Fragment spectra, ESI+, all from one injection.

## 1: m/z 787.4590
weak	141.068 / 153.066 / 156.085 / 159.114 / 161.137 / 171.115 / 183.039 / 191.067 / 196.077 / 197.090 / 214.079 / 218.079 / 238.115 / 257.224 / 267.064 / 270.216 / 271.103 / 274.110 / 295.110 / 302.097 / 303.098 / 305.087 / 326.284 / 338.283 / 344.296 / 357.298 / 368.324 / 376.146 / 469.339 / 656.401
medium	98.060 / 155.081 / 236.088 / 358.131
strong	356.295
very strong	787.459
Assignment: Low-mass fragments fit 155.081 C7H11N2O2+. No confident formula. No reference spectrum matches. It comes off at 218 s.

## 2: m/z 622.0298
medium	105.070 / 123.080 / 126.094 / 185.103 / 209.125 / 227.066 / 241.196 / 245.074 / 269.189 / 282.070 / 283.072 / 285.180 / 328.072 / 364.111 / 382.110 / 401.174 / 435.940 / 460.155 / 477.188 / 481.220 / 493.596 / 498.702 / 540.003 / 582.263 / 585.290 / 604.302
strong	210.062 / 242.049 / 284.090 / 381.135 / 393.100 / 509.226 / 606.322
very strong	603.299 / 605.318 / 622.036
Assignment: Low-mass fragments fit 123.080 C8H11O+, 105.070 C8H9+. No confident formula. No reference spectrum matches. It comes off at 220 s.

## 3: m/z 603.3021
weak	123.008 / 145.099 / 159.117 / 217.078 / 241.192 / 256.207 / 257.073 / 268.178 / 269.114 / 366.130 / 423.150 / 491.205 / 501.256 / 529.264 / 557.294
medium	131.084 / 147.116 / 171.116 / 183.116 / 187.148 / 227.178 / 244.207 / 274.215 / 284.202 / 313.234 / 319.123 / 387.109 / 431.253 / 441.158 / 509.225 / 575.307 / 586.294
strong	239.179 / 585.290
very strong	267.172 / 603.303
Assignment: Losses from the precursor: H2O to 585.290, CO to 575.307, CH2O2 to 557.294. Low-mass fragments fit 171.116 C13H15+, 159.117 C12H15+, 147.116 C11H15+, 131.084 C10H11+. No confident formula. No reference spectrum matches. It comes off at 221 s.

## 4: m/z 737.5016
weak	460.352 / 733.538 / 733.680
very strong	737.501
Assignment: Tentative composition C36H74NaO13+. This ion alone may not settle the call. It comes off at 389 s.

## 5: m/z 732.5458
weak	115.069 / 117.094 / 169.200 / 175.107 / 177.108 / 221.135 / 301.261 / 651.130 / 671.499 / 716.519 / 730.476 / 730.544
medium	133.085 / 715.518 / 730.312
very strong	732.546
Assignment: Tentative composition C36H78NO13+. It comes off at 390 s.

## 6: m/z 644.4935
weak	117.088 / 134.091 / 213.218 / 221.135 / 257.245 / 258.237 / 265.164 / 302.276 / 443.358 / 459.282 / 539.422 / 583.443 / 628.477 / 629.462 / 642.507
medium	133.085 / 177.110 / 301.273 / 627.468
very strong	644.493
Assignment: Tentative composition C32H70NO11+. This spectrum alone may not be enough to confirm it. It comes off at 391 s.

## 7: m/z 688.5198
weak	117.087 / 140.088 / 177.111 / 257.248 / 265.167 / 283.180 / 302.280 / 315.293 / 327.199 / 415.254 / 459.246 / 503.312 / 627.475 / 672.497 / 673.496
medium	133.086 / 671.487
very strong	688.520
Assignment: Ion formula C34H74NO12+; adduct and structure open. It comes off at 391 s.

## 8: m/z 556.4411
weak	134.090 / 213.217 / 221.138 [C10H21O5+] / 239.144 / 258.249 / 265.167 / 283.168 / 301.274 [C18H37O3+] / 302.273 / 309.190 / 327.197 / 345.302 / 346.330 [C20H44NO3+] / 451.371 / 554.442
medium	133.085 [C6H13O3+] / 178.109 / 257.252 / 371.228 / 540.416
strong	177.112 [C8H17O4+]
very strong	539.413 [C28H59O9+ (NH3 lost)] / 556.442 [C28H62NO9+ (precursor)]
Assignment: Tentative composition C28H62NO9+. This spectrum alone may not be enough to confirm it. It comes off at 393 s.
Candidates for C28H58O9 [M+NH4]+, with the chance of each: Octaethylene glycol monododecyl ether, CCCCCCCCCCCCOCCOCCOCCOCCOCCOCCOCCOCCO (0.29); other (0.71)

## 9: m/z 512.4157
weak	143.076 / 189.162 [C14H21+] / 195.125 / 213.220 [C14H29O+] / 214.229 / 221.137 [C10H21O5+] / 250.094 / 265.164 [C12H25O6+] / 283.173 [C12H27O7+] / 328.204 / 451.368 / 495.225 / 495.304 / 497.396 / 509.326
medium	133.084 / 177.112 [C8H17O4+] / 257.250 / 301.272 / 327.203 / 496.392
strong	512.414 [C26H58NO8+ (precursor)]
very strong	495.388 [C26H55O8+ (NH3 lost)]
Assignment: [M+NH4]+ of C26H54O8; a weak lead is Dodecylheptaglycol, CCCCCCCCCCCCOCCOCCOCCOCCOCCOCCOCCO or something close to it. Class: Organooxygen compounds. A better scan would help confirm this. It comes off at 394 s.
Candidates for C26H54O8 [M+NH4]+, with the chance of each: Dodecylheptaglycol, CCCCCCCCCCCCOCCOCCOCCOCCOCCOCCOCCO (0.54); other (0.46)

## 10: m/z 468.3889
weak	117.089 / 121.100 [C9H13+] / 178.113 / 213.223 / 221.138 / 257.246 [C16H33O2+] / 284.177 / 327.183 / 407.359
medium	133.086 / 258.255 / 301.272 / 363.314 [C23H41NO2+•] / 453.358 / 468.386 [C24H54NO7+ (precursor)]
strong	177.112 / 283.175 [C12H27O7+ (C12H27N lost)] / 452.366
very strong	451.364 [C24H51O7+ (NH3 lost)]
Assignment: [M+NH4]+ of C24H50O7; a weak lead is Hexaethylene glycol monododecyl ether, CCCCCCCCCCCCOCCOCCOCCOCCOCCOCCO or something close to it. Class: Organooxygen compounds. It comes off at 395 s.
Candidates for C24H50O7 [M+NH4]+, with the chance of each: Hexaethylene glycol monododecyl ether, CCCCCCCCCCCCOCCOCCOCCOCCOCCOCCO (0.66); other (0.34)

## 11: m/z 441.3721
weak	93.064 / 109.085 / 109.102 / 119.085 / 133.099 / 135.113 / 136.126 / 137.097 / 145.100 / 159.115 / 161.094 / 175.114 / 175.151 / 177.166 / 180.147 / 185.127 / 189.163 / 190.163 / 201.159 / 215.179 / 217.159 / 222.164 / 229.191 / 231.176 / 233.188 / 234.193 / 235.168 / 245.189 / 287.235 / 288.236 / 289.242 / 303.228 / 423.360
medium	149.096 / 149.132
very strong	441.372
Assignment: Ion formula C30H49O2+; adduct and structure open. It comes off at 534 s.

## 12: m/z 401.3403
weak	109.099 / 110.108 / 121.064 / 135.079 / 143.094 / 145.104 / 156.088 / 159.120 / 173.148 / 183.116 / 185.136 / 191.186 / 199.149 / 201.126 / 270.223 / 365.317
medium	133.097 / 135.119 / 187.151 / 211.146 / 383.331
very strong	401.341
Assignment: C27H45O2+; most likely C27H44O2 as [M+H]+. No structure assigned. It comes off at 537 s.

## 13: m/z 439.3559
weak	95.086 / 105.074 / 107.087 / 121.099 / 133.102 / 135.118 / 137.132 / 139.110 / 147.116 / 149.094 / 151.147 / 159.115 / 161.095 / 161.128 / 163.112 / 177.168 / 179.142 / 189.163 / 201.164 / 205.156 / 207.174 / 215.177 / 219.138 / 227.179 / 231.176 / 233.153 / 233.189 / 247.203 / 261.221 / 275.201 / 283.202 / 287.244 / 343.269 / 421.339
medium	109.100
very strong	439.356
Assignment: Ion formula C30H47O2+; adduct and structure open. It comes off at 550 s.

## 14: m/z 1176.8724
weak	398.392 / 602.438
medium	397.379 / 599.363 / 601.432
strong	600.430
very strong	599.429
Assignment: Tentative composition C70H120NaO12+. What was isolated is the M+1 isotope of that ion. It comes off at 551 s.

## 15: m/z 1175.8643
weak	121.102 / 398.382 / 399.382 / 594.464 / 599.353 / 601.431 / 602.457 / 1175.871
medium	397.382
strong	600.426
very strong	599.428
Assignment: Tentative composition C70H120NaO12+. Some main peaks are unassigned, so the spectrum may be mixed. It comes off at 552 s.

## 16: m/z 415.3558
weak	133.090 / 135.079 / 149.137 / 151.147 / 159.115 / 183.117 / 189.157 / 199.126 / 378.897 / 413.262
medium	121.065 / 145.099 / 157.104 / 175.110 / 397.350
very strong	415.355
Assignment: Tentative composition C28H47O2+. It comes off at 556 s.

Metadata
Sample origin: Alcyonacea (coral)
Mass spectrometer: maXis 4G
Preparation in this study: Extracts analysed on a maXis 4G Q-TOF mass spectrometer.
Method: maXis 4G, LC-MS/MS
Material: coral extract
Dataset: SIO coral
